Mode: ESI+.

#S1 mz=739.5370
{"ions": [[739.5351, 10000, "C39H77N2NaO7P+ (precursor)"], [680.4618, 2490, "C36H68NNaO7P+ loss of C3H9N"], [556.4701, 1027], [681.5495, 714], [697.5214, 329, "C37H75N2NaO6P+ loss of C2H2O"], [622.4841, 264], [638.4600, 178], [498.4843, 157, "C31H64NO3+"], [698.5328, 149], [660.4309, 145], [616.4110, 140], [514.4656, 128], [184.0700, 115], [515.4696, 96], [699.5402, 75], [622.4687, 70]]}
Result: Probably SM 34:2;O3, C39H77N2O7P, as [M+Na]+. Eluted at 5.1 min.

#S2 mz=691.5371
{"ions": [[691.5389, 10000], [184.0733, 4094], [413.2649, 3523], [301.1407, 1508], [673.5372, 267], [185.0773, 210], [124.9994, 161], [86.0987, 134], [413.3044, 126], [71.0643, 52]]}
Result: Ranked ion formulas (unconfirmed): C37H76N2O7P+ 0.30. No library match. Eluted at 4.9 min.

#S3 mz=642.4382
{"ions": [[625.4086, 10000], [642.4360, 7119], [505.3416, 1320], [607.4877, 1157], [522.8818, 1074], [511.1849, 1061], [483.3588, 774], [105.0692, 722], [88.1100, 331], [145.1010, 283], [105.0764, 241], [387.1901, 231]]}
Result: Losses from the precursor: NH3 to 625.4086. Ranked ion formulas (unconfirmed): C38H60NO7+ 0.51. Assuming C38H60NO7+: fragment formulas: 625.4086 C38H57O7+, 483.3588 C35H47O+, 105.0692 C8H9+. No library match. Eluted at 5.0 min.

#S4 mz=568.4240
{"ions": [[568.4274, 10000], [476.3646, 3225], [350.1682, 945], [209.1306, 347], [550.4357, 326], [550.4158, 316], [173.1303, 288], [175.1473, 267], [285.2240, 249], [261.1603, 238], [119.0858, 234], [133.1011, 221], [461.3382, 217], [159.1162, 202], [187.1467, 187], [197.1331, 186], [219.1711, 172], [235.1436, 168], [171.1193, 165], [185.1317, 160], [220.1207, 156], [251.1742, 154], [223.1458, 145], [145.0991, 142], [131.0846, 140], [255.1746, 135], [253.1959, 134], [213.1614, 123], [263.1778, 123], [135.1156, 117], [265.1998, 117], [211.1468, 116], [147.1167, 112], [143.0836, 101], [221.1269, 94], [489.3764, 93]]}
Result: Small ions: 159.1162 C12H15+, 133.1011 C10H13+, 119.0858 C9H11+. No formula scored well. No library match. Eluted at 4.5 min.

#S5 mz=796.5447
{"ions": [[796.5475, 10000, "C42H80NNaO9P+ (precursor)"], [737.4729, 2395, "C39H71NaO9P+ loss of C3H9N"], [613.4800, 1638], [778.5436, 462], [184.0725, 266], [595.4687, 79], [573.4899, 63], [793.9778, 55], [794.0247, 54]]}
Result: Probably PC 34:2;O, C42H80NO9P, as [M+Na]+. Eluted at 4.4 min.

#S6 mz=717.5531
{"ions": [[717.5536, 10000, "C39H78N2O7P+ (precursor)"], [184.0726, 3110, "C5H15NO4P+"], [514.4595, 2377], [638.4518, 958], [699.5396, 306, "C39H76N2O6P+ loss of H2O"], [474.4698, 178], [492.4763, 160, "C32H62NO2+"], [658.4268, 136], [125.0007, 126], [146.9816, 121], [715.2591, 116], [697.5267, 114], [280.2580, 65]]}
Result: Ion formula probably C39H78N2O7P+. Eluted at 5.1 min.

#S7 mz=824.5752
{"ions": [[824.5763, 10000, "C46H83NO9P+ (precursor)"], [806.5684, 5820, "C46H81NO8P+ loss of H2O"], [184.0725, 1871, "C5H15NO4P+"], [765.5001, 555, "C43H74O9P+ loss of C3H9N"], [641.5052, 466, "C41H70O3P+"], [739.4155, 337], [768.4214, 129], [606.3407, 111], [724.4023, 95], [185.0736, 90], [605.3380, 72], [606.3177, 61]]}
Result: Ion formula probably C46H83NO9P+. Eluted at 4.9 min.

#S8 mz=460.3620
{"ions": [[460.3613, 10000, "C25H50NO6+ (precursor)"], [383.3168, 7334, "C23H43O4+ loss of C2H7NO2"], [159.0635, 5229], [425.3348, 528], [71.0858, 278], [81.0687, 231], [57.0711, 194], [443.3227, 180]]}
Result: Ion formula probably C25H50NO6+. Eluted at 4.7 min.

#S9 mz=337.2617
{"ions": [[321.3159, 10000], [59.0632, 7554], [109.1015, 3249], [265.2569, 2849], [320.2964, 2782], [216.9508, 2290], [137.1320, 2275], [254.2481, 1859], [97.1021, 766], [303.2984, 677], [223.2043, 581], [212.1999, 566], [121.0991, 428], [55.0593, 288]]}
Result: Small ions: 137.1320 C10H17+, 109.1015 C8H13+. No formula scored well. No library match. Eluted at 4.6 min.

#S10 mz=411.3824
{"ions": [[109.1011, 10000, "C8H13+"], [411.3845, 9492, "C26H51O3+ (precursor)"], [127.1120, 2343, "C8H15O+"], [393.3766, 1943], [267.2661, 989, "C18H35O+"], [67.0561, 757], [81.0708, 462], [123.1161, 345], [57.0715, 310], [150.0271, 263], [351.2134, 201], [95.0865, 174], [365.3024, 137], [153.1676, 133], [151.1430, 132], [71.0867, 121]]}
Result: Ion formula probably C26H51O3+. This spectrum alone may not be enough to confirm it. Eluted at 4.6 min.

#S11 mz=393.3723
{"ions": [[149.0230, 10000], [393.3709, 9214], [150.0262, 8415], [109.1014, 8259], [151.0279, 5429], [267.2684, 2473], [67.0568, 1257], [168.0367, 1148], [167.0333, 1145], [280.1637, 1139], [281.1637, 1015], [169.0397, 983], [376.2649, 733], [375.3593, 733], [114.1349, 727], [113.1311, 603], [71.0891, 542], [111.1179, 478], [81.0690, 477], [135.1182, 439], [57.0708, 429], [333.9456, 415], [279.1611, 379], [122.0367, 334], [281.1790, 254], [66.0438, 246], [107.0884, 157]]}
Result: Ion formula probably C26H49O2+. Another ion of the same compound would help confirm this. Eluted at 4.6 min.

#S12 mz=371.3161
{"ions": [[129.0540, 10000, "C6H9O3+"], [371.3110, 5043, "C22H43O4+ (precursor)"], [101.0600, 2569, "C5H9O2+"], [355.0711, 2055], [355.2232, 1851], [111.0420, 1839], [147.0632, 1172], [311.1957, 770], [241.1785, 653, "C14H25O3+"], [83.0511, 596], [59.0616, 503], [326.0084, 394], [71.0864, 368], [223.1660, 326]]}
Result: Likely Di(2-ethylhexyl) adipate, CCCCC(CC)COC(=O)CCCCC(=O)OCC(CC)CCCC (C22H42O4, [M+H]+). Likely class: Fatty Acyls. This scan alone may not settle the call. Eluted at 5.0 min.
Chance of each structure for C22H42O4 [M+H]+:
- Di(2-ethylhexyl) adipate, CCCCC(CC)COC(=O)CCCCC(=O)OCC(CC)CCCC, p=0.84
- Dioctyl adipate, CCCCCCCCOC(=O)CCCCC(=O)OCCCCCCCC, p=0.03
- something else, p=0.13

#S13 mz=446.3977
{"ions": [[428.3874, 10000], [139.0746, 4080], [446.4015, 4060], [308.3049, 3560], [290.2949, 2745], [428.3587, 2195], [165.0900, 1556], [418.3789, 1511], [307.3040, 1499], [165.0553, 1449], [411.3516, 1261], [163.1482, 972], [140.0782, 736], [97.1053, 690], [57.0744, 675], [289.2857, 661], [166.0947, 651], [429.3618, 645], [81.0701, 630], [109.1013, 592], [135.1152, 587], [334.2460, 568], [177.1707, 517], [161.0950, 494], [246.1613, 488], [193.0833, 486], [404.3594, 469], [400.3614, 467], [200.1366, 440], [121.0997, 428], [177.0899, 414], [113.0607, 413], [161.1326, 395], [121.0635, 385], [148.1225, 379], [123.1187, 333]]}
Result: Losses from the precursor: H2O to 428.3874. Ranked ion formulas (unconfirmed): C29H52NO2+ 0.91. The first would be C29H51NO2 as [M+H]+. Assuming C29H52NO2+: fragments: 428.3874 C29H50NO+, 177.0899 C11H13O2+, 165.0900 C10H13O2+, 163.1482 C12H19+, 161.0950 C11H13O+, 139.0746 C8H11O2+, 109.1013 C8H13+, 81.0701 C6H9+. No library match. Eluted at 5.1 min.

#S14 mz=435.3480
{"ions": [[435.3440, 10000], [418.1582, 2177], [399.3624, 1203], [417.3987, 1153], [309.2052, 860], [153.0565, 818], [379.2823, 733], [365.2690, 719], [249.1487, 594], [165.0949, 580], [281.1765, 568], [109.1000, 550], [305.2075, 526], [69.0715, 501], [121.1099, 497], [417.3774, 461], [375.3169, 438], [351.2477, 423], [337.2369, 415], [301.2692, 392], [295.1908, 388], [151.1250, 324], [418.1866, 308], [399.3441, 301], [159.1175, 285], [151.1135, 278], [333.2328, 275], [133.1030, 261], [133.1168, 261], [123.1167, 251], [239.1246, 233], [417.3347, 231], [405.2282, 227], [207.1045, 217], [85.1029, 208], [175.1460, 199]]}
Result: Ion formula probably C27H47O4+. This scan alone may not settle the call. Eluted at 4.6 min.

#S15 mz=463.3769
{"ions": [[463.3746, 10000, "C29H51O4+ (precursor)"], [445.3695, 2220, "C29H49O3+ loss of H2O"], [403.3589, 965], [427.3571, 727, "C29H47O2+ loss of 2 H2O"], [399.3605, 557, "C28H47O+ loss of CH2O2 + H2O"], [177.0899, 549, "C11H13O2+"], [417.3682, 469], [139.0746, 406, "C8H11O2+"], [149.0962, 280, "C10H13O+"], [179.0768, 176], [249.1852, 155, "C16H25O2+"], [167.0686, 127], [165.0880, 126], [163.1102, 126], [203.1365, 94], [181.0824, 88], [319.2245, 88], [179.0994, 88], [177.1631, 87], [165.0508, 84], [95.0847, 64]]}
Result: Ion C29H51O4+, likely [M+H]+ of C29H50O4; structure open. Eluted at 5.0 min.
Chance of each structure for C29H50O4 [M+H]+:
- CC1=C(C)C(=O)C2(CCC(C)(O)CCCC(C)CCCC(C)CCCC(C)C)OC2(C)C1=O, p=0.12
- Alpha-Tocospiro A, CC(=O)C1(O)C(C)=C(C)C(=O)C12CCC(C)(CCCC(C)CCCC(C)CCCC(C)C)O2, p=0.11
- CC1=C(CCC(C)(O)CCCC(C)CCCC(C)CCCC(C)C)C(=O)C2(C)OC2(C)C1=O, p=0.11
- CC(=O)C12OC(C)(CCCC(C)CCCC(C)CCCC(C)C)CCC1(O)C(=O)C(C)=C2C, p=0.05
- CC1=C2CCC(C)(CCCC(C)CCCC(C)CCCC(C)C)OC23OC3(C)C(C)(O)C1=O, p=0.03
- something else, p=0.58

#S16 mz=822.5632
{"ions": [[822.5648, 10000, "C46H81NO9P+ (precursor)"], [804.5536, 7837, "C46H79NO8P+ loss of H2O"], [184.0725, 2318, "C5H15NO4P+"], [763.4885, 650, "C43H72O9P+ loss of C3H9N"], [639.4968, 450]]}
Result: Probably PC 38:6;O, C46H80NO9P, as [M+H]+. Eluted at 4.5 min.

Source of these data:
Method: QTOF positive mode
Run type: pooled QC
Study: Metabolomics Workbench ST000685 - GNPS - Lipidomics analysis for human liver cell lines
